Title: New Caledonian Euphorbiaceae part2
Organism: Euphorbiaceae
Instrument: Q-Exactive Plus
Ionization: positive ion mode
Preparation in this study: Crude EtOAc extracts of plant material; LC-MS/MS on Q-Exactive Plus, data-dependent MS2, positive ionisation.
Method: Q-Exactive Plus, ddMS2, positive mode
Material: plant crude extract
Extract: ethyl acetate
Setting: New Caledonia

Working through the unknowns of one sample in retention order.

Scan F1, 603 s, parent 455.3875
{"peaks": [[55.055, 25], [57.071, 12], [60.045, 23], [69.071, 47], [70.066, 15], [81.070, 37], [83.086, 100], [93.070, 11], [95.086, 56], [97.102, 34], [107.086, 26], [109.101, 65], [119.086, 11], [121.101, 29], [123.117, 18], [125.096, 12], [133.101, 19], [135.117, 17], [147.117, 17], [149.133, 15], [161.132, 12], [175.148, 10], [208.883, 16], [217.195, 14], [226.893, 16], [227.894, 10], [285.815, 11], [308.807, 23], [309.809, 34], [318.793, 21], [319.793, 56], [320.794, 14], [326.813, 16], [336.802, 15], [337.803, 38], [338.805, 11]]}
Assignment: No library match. No confident formula. Small ions: 109.101 C8H13+, 107.086 C8H11+, 97.102 C7H13+, 95.086 C7H11+, 83.086 C6H11+, 81.070 C6H9+, 69.071 C5H9+, 60.045 C2H6NO+.

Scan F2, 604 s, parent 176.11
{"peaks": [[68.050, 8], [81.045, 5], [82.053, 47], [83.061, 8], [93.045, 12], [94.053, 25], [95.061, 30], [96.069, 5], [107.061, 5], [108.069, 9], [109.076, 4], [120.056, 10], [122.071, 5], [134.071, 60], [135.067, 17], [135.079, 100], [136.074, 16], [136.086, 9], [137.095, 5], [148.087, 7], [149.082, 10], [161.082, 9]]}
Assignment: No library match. No confident formula.

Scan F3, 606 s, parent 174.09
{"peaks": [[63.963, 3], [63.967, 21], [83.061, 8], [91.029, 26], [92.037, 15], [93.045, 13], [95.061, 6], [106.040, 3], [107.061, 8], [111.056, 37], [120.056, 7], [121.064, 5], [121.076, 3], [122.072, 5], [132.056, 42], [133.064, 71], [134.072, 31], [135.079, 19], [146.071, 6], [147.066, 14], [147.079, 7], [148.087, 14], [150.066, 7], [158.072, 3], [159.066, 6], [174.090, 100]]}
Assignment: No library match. No confident formula. Small ions: 146.071 C8H8N3+, 134.072 C7H8N3+, 132.056 C7H6N3+, 120.056 C6H6N3+, 107.061 C6H7N2+, 95.061 C5H7N2+.
